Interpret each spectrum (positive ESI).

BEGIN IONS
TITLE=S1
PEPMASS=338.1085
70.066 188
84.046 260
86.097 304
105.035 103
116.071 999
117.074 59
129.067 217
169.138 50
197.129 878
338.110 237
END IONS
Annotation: Fragments with one fitting formula: 116.071 C5H10NO2+, 86.097 C5H12N+, 70.066 C4H8N+. Formula: undetermined. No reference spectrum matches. Retention time: 3.1 min.

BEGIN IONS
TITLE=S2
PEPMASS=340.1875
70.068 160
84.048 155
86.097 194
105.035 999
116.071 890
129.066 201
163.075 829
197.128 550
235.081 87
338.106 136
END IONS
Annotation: Ion C16H26N3O5+, likely [M+H]+ of C16H25N3O5; structure open. (p = 0.74). Retention time: 3.1 min.
Candidates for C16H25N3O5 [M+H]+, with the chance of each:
- CCC(C)C(NC(=O)C1CCC(=O)N1)C(=O)N1CCCC1C(=O)O, p=0.33
- CC(C)CC(NC(=O)C1CCC(=O)N1)C(=O)N1CCCC1C(=O)O, p=0.09
- not listed, p=0.58
Annotated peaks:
- 86.097 = C5H12N+
- 105.035 = C7H5O+
- 116.071 = C5H10NO2+
- 129.066 = C5H9N2O2+
- 163.075 = C8H9N3O+•

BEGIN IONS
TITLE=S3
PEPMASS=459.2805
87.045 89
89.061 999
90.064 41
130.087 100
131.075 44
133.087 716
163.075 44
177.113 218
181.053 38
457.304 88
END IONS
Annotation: Likely decaethylene glycol, OCCOCCOCCOCCOCCOCCOCCOCCOCCOCCO (C20H42O11, [M+H]+). Class: Organooxygen compounds. (p = 0.89). Retention time: 3.1 min.
Candidates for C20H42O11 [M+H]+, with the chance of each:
- decaethylene glycol, OCCOCCOCCOCCOCCOCCOCCOCCOCCOCCO, p=0.89
- not listed, p=0.11
Annotated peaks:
- 87.045 = C4H7O2+
- 89.061 = C4H9O2+ (piece *CCOCCO)
- 133.087 = C6H13O3+ (piece *CCOCCOCCO)
- 177.113 = C8H17O4+ (piece *CCOCCOCCOCCO)

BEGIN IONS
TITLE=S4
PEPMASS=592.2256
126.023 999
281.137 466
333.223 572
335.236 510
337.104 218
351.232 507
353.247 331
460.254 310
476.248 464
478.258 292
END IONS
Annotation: Best ion formula, uncertain: C26H42NO10S2+. Class: Steroids and steroid derivatives. (p = 0.88). Retention time: 3.2 min.
Annotated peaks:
- 126.023 = C2H8NO3S+
- 281.137 = C19H21S+
- 333.223 = C24H29O+
- 351.232 = C24H31O2+
- 353.247 = C24H33O2+
- 460.254 = C22H38NO9+
- 476.248 = C23H40O8S+•
- 478.258 = C26H38O8+•

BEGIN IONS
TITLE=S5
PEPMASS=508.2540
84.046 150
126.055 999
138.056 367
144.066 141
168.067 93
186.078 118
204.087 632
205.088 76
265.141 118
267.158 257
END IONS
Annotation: Best ion formula, uncertain: C26H38NO9+. (p = 0.59). Retention time: 3.2 min.
Candidates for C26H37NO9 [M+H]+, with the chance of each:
- CC(=O)NC1C(OC2C(O)C(O)C3(C)CCC4c5ccc(O)cc5CCC4C23)OC(CO)C(O)C1O, p=0.27
- CC(=O)NC1C(OC2C(O)C(O)C3C4CCc5cc(O)ccc5C4CCC23C)OC(CO)C(O)C1O (in silico), p=0.04
- CC(=O)NC1C(OC2C(O)C3C4CCc5cc(O)ccc5C4CCC3(C)C2O)OC(CO)C(O)C1O (in silico), p=0.03
- not listed, p=0.66
Annotated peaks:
- 84.046 = C4H6NO+
- 126.055 = C6H8NO2+
- 138.056 = C7H8NO2+
- 144.066 = C6H10NO3+
- 168.067 = C8H10NO3+
- 186.078 = C8H12NO4+
- 204.087 = C8H14NO5+

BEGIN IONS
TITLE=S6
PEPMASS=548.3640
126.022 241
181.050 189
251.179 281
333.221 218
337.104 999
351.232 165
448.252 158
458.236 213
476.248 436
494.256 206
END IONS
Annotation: The ion is C24H54NO12+. This scan alone may not settle the call. Some main peaks are unassigned, so the spectrum may be mixed. Retention time: 3.2 min.

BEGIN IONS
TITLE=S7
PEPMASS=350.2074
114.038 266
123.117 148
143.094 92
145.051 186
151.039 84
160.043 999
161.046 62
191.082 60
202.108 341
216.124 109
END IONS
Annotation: Best ion formula, uncertain: C18H28N3O4+. Some main peaks are unassigned, so the spectrum may be mixed. Retention time: 3.2 min.

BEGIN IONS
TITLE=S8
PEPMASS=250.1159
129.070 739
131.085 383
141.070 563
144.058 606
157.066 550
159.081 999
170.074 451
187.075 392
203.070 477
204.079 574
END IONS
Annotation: The ion is C14H17O4+. The selected precursor is its M+1 isotope peak. (p = 0.98). Retention time: 3.3 min.

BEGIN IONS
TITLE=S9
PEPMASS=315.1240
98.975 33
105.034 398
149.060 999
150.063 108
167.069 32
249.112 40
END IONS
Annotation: Tentatively Diethylene glycol dibenzoate, O=C(OCCOCCOC(=O)c1ccccc1)c1ccccc1 (C18H18O5, [M+H]+). (p = 0.55). Retention time: 3.3 min.
Candidates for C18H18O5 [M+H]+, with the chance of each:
- Diethylene glycol dibenzoate, O=C(OCCOCCOC(=O)c1ccccc1)c1ccccc1, p=0.55
- not listed, p=0.45
Annotated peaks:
- 105.034 = C7H5O+
- 149.060 = C9H9O2+

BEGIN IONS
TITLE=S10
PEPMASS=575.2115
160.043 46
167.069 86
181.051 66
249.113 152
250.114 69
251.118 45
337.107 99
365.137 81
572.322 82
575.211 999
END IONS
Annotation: [M+Na]+ of C27H36O12; a weak lead is Lyoniside, COc1cc(C2c3c(cc(OC)c(O)c3OC)CC(CO)C2COC2OCC(O)C(O)C2O)cc(OC)c1O or something close to it. (p = 0.55). Retention time: 3.3 min.
Candidates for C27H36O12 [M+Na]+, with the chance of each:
- Lyoniside, COc1cc(C2c3c(cc(OC)c(O)c3OC)CC(CO)C2COC2OCC(O)C(O)C2O)cc(OC)c1O, p=0.55
- COc1cc(C2c3c(cc(OC)c(O)c3OC)CC(CO)C2COC2OC(CO)C(O)C2O)cc(OC)c1O, p=0.04
- not listed, p=0.41
Annotated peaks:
- 167.069 = C7H12NaO3+
- 181.051 = C9H9O4+
- 249.113 = C14H17O4+
- 337.107 = C18H18NaO5+
- 365.137 = C20H22NaO5+
- 575.211 = C27H36NaO12+ (precursor)

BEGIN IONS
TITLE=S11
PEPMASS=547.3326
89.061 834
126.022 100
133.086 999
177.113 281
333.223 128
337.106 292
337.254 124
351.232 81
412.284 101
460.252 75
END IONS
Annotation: Likely dodecaethylene glycol, OCCOCCOCCOCCOCCOCCOCCOCCOCCOCCOCCOCCO (C24H50O13, [M+H]+). Class: Organooxygen compounds. (p = 0.74). Retention time: 3.3 min.
Candidates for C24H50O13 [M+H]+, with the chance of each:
- dodecaethylene glycol, OCCOCCOCCOCCOCCOCCOCCOCCOCCOCCOCCOCCO, p=0.74
- not listed, p=0.26
Annotated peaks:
- 89.061 = C4H9O2+ (piece *CCOCCO)
- 133.086 = C6H13O3+ (piece *CCOCCOCCO)
- 177.113 = C8H17O4+ (piece *CCOCCOCCOCCO)
- 412.284 = C23H40O6+•

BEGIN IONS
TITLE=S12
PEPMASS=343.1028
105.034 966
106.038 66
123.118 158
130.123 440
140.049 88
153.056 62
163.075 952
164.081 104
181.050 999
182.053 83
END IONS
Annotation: [M+H-H2O]+ of C15H20O10; a weak lead is COc1cc(C(=O)OCC2OC(O)C(O)C(O)C2O)cc(OC)c1O or something close to it. (p = 0.51). Retention time: 3.3 min.
Candidates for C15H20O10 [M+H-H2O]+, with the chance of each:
- COc1cc(C(=O)OCC2OC(O)C(O)C(O)C2O)cc(OC)c1O, p=0.42
- Benzoic acid + 1O, 2MeO, O-Hex, COc1cc(C(=O)OC2OC(CO)C(O)C(O)C2O)cc(OC)c1O, p=0.08
- COc1cc(C(=O)OC2C(O)OC(CO)C(O)C2O)cc(OC)c1O, p=0.03
- COc1cc(C(=O)OC2C(O)C(O)OC(CO)C2O)cc(OC)c1O (in silico), p=0.03
- not listed, p=0.44
Annotated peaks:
- 105.034 = C7H5O+
- 123.118 = C9H15+
- 153.056 = C8H9O3+
- 163.075 = C10H11O2+
- 181.050 = C9H9O4+

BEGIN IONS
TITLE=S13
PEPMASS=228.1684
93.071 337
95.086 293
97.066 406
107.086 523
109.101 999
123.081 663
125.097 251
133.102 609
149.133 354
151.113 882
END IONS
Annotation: Ion C13H23O3+, likely [M+H]+ of C13H22O3; structure open. The selected precursor is its M+1 isotope peak. (p = 0.73). Retention time: 3.4 min.

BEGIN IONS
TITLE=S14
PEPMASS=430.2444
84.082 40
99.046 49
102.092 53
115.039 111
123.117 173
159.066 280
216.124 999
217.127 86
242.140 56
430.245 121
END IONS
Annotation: Likely COC(=O)CCC(=O)OCCN1C(C)(C)CC(OC(=O)CCC(=O)OC)CC1(C)C (C21H35NO8, [M+H]+). Class: Carboxylic acids and derivatives. (p = 0.78). Retention time: 3.4 min.
Candidates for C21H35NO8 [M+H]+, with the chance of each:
- COC(=O)CCC(=O)OCCN1C(C)(C)CC(OC(=O)CCC(=O)OC)CC1(C)C, p=0.78
- not listed, p=0.22
Annotated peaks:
- 84.082 = C5H10N+ tetrahydropyridinium (piperidine type)
- 102.092 = C5H12NO+
- 115.039 = C5H7O3+ (piece *C(=O)CCC(=O)OC)
- 123.117 = C9H15+
- 159.066 = C7H11O4+ (piece *CCOC(=O)CCC(=O)OC)
- 216.124 = C10H18NO4+
- 242.140 = C12H20NO4+
- 430.245 = C21H36NO8+ (precursor)

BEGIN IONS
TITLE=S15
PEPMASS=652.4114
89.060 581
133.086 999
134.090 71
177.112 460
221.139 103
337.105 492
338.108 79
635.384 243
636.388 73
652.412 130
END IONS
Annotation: Tentatively HO-PEG14-OH, OCCOCCOCCOCCOCCOCCOCCOCCOCCOCCOCCOCCOCCOCCO (C28H58O15, [M+NH4]+). Class: Organooxygen compounds. (p = 0.60). Retention time: 3.5 min.
Candidates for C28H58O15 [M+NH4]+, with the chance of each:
- HO-PEG14-OH, OCCOCCOCCOCCOCCOCCOCCOCCOCCOCCOCCOCCOCCOCCO, p=0.60
- not listed, p=0.40
Annotated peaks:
- 89.060 = C4H9O2+
- 133.086 = C6H13O3+
- 177.112 = C8H17O4+
- 221.139 = C10H21O5+
- 635.384 = C28H59O15+
- 652.412 = C28H62NO15+ (precursor)

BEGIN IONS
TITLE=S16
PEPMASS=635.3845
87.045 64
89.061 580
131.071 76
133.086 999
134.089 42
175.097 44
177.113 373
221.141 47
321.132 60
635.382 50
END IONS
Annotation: Likely HO-PEG14-OH, OCCOCCOCCOCCOCCOCCOCCOCCOCCOCCOCCOCCOCCOCCO (C28H58O15, [M+H]+). Class: Organooxygen compounds. (p = 0.80). Retention time: 3.5 min.
Candidates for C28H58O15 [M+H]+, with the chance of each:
- HO-PEG14-OH, OCCOCCOCCOCCOCCOCCOCCOCCOCCOCCOCCOCCOCCOCCO, p=0.80
- not listed, p=0.20
Annotated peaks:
- 87.045 = C4H7O2+
- 89.061 = C4H9O2+ (piece *CCOCCO)
- 131.071 = C6H11O3+
- 133.086 = C6H13O3+ (piece *CCOCCOCCO)
- 175.097 = C8H15O4+
- 177.113 = C8H17O4+ (piece *CCOCCOCCOCCO)
- 635.382 = C28H59O15+ (precursor)

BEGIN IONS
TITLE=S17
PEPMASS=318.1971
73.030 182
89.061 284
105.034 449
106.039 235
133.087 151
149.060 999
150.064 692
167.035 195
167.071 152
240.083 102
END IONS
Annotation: Fragments with one fitting formula: 89.061 C4H9O2+. Formula: undetermined. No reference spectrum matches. Retention time: 3.5 min.

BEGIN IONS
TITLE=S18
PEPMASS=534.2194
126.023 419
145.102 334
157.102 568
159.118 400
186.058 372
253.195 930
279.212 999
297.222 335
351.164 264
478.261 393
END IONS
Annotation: Fragments with one fitting formula: 159.118 C12H15+, 157.102 C12H13+, 145.102 C11H13+. Formula candidates: C27H38NO6P2+, score 0.10. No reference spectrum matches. Retention time: 3.5 min.

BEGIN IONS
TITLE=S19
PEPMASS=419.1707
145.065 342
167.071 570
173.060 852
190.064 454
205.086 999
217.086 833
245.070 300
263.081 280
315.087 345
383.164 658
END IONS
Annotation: Tentatively syringaresinol, COc1cc(C2OCC3C(c4cc(OC)c(O)c(OC)c4)OCC23)cc(OC)c1O (C22H26O8, [M+H]+). Class: Furanoid lignans. (p = 0.70). Retention time: 3.5 min.
Candidates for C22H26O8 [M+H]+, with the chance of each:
- syringaresinol, COc1cc(C2OCC3C(c4cc(OC)c(O)c(OC)c4)OCC23)cc(OC)c1O, p=0.70
- COc1cc(O)cc(OC)c1C1OCC2C(c3c(OC)cc(O)cc3OC)OCC12, p=0.05
- not listed, p=0.25
Annotated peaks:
- 145.065 = C10H9O+
- 167.071 = C9H11O3+
- 173.060 = C11H9O2+
- 190.064 = C11H10O3+•
- 205.086 = C12H13O3+
- 217.086 = C13H13O3+
- 315.087 = C17H15O6+

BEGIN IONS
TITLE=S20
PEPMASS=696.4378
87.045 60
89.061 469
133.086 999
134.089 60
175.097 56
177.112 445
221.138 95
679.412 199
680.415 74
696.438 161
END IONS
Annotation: Likely HO-PEG15-OH, OCCOCCOCCOCCOCCOCCOCCOCCOCCOCCOCCOCCOCCOCCOCCO (C30H62O16, [M+NH4]+). Class: Organooxygen compounds. (p = 0.76). Retention time: 3.5 min.
Candidates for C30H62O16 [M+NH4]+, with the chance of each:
- HO-PEG15-OH, OCCOCCOCCOCCOCCOCCOCCOCCOCCOCCOCCOCCOCCOCCOCCO, p=0.76
- not listed, p=0.24
Annotated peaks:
- 87.045 = C4H7O2+
- 89.061 = C4H9O2+ (piece *CCOCCO)
- 133.086 = C6H13O3+ (piece *CCOCCOCCO)
- 175.097 = C8H15O4+
- 177.112 = C8H17O4+ (piece *CCOCCOCCOCCO)
- 221.138 = C10H21O5+ (piece *CCOCCOCCOCCOCCO)
- 679.412 = C30H63O16+
- 696.438 = C30H66NO16+ (precursor)

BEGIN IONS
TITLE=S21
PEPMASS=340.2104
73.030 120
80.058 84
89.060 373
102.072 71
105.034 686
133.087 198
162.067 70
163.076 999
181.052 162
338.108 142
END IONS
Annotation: Fragments with one fitting formula: 133.087 C6H13O3+, 89.060 C4H9O2+. Formula candidates: C18H30NO5+, score 0.19. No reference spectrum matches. Retention time: 3.6 min.

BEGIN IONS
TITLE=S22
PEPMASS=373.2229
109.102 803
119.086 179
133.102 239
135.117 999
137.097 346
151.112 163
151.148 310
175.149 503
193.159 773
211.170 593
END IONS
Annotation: Ion C19H33O7+, likely [M+H]+ of C19H32O7; structure open. Class: Fatty Acyls. (p = 0.98). Retention time: 3.6 min.
Candidates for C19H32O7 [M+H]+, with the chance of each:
- CC1=CC(=O)CC(C)(C)C1CCC(C)OC1OC(CO)C(O)C(O)C1O, p=0.12
- not listed, p=0.88
Annotated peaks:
- 109.102 = C8H13+
- 119.086 = C9H11+
- 133.102 = C10H13+
- 135.117 = C10H15+
- 137.097 = C9H13O+
- 151.112 = C10H15O+
- 151.148 = C11H19+
- 175.149 = C13H19+
- 193.159 = C13H21O+
- 211.170 = C13H23O2+

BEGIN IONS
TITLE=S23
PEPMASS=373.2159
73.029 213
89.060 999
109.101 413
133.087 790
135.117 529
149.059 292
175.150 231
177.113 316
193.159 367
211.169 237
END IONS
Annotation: Fragments with one fitting formula: 135.117 C10H15+, 133.087 C6H13O3+, 109.101 C8H13+, 89.060 C4H9O2+, 73.029 C3H5O2+. Formula: undetermined. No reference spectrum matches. Retention time: 3.6 min.

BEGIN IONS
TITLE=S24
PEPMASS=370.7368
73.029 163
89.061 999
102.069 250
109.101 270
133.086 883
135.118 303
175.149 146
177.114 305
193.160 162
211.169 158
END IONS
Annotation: Fragments with one fitting formula: 135.118 C10H15+, 109.101 C8H13+, 89.061 C4H9O2+, 73.029 C3H5O2+. Formula: undetermined. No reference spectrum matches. Retention time: 3.6 min.

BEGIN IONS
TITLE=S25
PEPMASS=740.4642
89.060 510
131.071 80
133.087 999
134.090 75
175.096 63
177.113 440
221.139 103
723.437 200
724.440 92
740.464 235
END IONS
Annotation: Tentatively HO-PEG16-OH, OCCOCCOCCOCCOCCOCCOCCOCCOCCOCCOCCOCCOCCOCCOCCOCCO (C32H66O17, [M+NH4]+). Class: Organooxygen compounds. (p = 0.69). Retention time: 3.6 min.
Candidates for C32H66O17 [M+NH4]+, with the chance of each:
- HO-PEG16-OH, OCCOCCOCCOCCOCCOCCOCCOCCOCCOCCOCCOCCOCCOCCOCCOCCO, p=0.69
- not listed, p=0.31
Annotated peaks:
- 89.060 = C4H9O2+
- 131.071 = C6H11O3+
- 133.087 = C6H13O3+
- 177.113 = C8H17O4+
- 221.139 = C10H21O5+
- 723.437 = C32H67O17+
- 740.464 = C32H70NO17+ (precursor)

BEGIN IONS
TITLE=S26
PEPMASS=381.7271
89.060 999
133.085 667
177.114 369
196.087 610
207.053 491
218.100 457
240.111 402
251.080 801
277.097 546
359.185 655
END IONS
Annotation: Fragments with one fitting formula: 89.060 C4H9O2+. Formula: undetermined. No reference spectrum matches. Retention time: 3.6 min.

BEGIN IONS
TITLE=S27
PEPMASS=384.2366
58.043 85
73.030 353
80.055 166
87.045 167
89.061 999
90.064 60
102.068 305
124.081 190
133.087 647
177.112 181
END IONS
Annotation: Fragments with one fitting formula: 133.087 C6H13O3+, 89.061 C4H9O2+, 87.045 C4H7O2+. Formula: undetermined. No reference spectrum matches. Retention time: 3.7 min.

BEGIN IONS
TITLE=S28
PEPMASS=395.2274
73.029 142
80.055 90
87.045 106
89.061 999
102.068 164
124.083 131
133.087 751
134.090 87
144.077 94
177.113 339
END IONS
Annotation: Probably not a sample metabolite as such: magnesium adduct ion, MgC18H33N3O5+. (p = 0.52). Retention time: 3.7 min.

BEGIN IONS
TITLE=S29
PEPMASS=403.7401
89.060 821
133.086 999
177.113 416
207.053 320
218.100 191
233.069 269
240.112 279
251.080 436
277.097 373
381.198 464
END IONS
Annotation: Fragments with one fitting formula: 89.060 C4H9O2+. Formula: undetermined. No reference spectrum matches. Retention time: 3.7 min.

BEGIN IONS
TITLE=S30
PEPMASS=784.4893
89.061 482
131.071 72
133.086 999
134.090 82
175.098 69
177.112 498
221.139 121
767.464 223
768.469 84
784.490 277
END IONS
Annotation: Likely HO-PEG17-OH, OCCOCCOCCOCCOCCOCCOCCOCCOCCOCCOCCOCCOCCOCCOCCOCCOCCO (C34H70O18, [M+NH4]+). Class: Organooxygen compounds. (p = 0.81). Retention time: 3.7 min.
Candidates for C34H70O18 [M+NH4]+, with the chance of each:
- HO-PEG17-OH, OCCOCCOCCOCCOCCOCCOCCOCCOCCOCCOCCOCCOCCOCCOCCOCCOCCO, p=0.81
- not listed, p=0.19
Annotated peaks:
- 89.061 = C4H9O2+ (piece *CCOCCO)
- 131.071 = C6H11O3+
- 133.086 = C6H13O3+ (piece *CCOCCOCCO)
- 175.098 = C8H15O4+
- 177.112 = C8H17O4+ (piece *CCOCCOCCOCCO)
- 221.139 = C10H21O5+ (piece *CCOCCOCCOCCOCCO)
- 767.464 = C34H71O18+
- 784.490 = C34H74NO18+ (precursor)

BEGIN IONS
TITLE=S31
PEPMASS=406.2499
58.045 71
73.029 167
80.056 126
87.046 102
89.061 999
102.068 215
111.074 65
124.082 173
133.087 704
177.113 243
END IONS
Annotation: Fragments with one fitting formula: 133.087 C6H13O3+, 89.061 C4H9O2+, 73.029 C3H5O2+. Formula: undetermined. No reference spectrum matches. Retention time: 3.7 min.

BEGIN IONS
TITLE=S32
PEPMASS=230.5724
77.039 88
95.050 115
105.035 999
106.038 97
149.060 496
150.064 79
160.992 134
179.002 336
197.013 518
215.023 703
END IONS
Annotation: Formula: undetermined. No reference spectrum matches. Retention time: 3.7 min.

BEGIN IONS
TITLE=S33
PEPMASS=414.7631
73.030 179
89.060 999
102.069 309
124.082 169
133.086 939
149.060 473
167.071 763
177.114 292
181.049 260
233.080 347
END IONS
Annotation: Fragments with one fitting formula: 89.060 C4H9O2+. Formula: undetermined. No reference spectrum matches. Retention time: 3.7 min.

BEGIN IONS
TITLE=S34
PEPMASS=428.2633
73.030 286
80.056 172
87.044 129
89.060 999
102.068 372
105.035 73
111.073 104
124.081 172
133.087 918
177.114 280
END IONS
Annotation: Fragments with one fitting formula: 133.087 C6H13O3+, 89.060 C4H9O2+, 87.044 C4H7O2+. Formula: undetermined. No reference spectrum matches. Retention time: 3.8 min.

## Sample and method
Species: Homo sapiens
Acquired on: maXis
Study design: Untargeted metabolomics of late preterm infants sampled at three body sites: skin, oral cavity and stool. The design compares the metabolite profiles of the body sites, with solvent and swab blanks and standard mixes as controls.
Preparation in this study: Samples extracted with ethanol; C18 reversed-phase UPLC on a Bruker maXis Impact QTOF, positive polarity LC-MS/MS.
Material: feces
Method: C18 RP-UPLC maXis Impact positive mode
Clinical group: healthy late preterm infant
